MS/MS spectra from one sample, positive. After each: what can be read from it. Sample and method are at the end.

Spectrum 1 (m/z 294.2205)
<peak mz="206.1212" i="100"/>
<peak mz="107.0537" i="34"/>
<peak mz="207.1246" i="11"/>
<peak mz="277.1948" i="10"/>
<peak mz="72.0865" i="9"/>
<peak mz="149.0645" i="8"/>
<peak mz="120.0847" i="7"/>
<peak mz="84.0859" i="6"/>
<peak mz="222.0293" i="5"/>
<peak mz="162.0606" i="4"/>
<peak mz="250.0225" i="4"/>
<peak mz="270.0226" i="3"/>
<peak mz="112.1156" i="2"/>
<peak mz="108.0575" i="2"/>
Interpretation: Neutral losses: NH3 to 277.1948. Ranked ion formulas (unconfirmed): C13H32N3O2S+, score 0.34. RT = 0.7 min

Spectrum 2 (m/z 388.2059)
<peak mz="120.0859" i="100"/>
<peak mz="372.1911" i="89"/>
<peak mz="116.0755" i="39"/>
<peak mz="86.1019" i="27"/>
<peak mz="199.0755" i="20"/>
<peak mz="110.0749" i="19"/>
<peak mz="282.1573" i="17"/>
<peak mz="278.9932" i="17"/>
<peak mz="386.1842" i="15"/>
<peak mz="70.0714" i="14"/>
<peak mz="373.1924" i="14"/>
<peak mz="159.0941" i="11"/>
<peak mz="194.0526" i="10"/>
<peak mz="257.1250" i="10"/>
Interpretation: Unassigned. RT = 3.6 min

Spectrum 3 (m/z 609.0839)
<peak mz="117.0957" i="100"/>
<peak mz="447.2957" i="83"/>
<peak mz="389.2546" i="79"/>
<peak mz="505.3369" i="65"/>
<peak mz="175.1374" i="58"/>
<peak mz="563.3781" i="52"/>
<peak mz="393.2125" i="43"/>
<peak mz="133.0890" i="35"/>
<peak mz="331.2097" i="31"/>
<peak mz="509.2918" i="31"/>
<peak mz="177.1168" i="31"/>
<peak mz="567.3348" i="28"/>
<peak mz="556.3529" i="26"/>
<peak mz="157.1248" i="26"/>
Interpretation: No annotation. RT = 8.8 min

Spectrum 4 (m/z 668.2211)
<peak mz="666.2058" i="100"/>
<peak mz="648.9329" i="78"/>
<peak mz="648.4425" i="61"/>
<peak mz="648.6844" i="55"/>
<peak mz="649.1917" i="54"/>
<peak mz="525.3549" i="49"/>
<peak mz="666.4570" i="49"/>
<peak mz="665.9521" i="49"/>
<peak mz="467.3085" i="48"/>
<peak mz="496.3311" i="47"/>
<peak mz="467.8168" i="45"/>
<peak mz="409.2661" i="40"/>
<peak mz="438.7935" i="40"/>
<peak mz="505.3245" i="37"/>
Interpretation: Ion formula probably C30H38NO16+. Some main peaks are unassigned, so the spectrum may be mixed. RT = 12.2 min

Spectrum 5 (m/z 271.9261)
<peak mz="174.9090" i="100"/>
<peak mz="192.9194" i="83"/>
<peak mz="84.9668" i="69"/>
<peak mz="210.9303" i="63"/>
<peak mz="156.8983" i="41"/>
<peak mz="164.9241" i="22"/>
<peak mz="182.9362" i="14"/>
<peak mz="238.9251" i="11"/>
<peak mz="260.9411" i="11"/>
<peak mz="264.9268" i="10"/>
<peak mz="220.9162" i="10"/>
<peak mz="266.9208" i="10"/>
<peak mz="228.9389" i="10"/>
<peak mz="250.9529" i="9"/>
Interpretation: Reads as inorganic or metal-containing ion. (p = 0.80). RT = 12.5 min

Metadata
Sample origin: Mus musculus
MS platform: impact
Sample: time: day 90 post-infection; treatment: uninfected control; extract: 50% methanol; method: LC-MS C18 positive ESI, maXis Impact; latitude and longitude as deposited: 32.84 N, 117.26 W; infection phase: post; health: healthy; material: feces
MassIVE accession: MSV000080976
